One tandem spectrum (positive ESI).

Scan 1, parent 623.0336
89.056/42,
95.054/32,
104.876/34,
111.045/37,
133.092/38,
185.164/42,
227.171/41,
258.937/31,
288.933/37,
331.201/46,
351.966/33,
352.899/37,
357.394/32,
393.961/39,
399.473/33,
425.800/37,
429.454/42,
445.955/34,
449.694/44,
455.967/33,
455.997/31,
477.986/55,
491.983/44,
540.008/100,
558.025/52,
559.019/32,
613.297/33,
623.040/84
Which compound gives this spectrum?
Losses from the precursor: CH2O2 + H2O to 559.019. Small ions: 111.045 C6H7O2+. Retention time: 4.0 min.

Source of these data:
Species: Pseudomonas aeruginosa
Mass spectrometer: maXis
Study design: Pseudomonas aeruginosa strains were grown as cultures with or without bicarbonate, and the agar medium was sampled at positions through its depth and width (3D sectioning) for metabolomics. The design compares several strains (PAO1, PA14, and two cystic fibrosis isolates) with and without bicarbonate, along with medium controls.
Treatment: bicarbonate
Strain: PACF09
Dataset: Bicarbonate and Pseudomonas 3D
Tags: 3D Microbial culture
MassIVE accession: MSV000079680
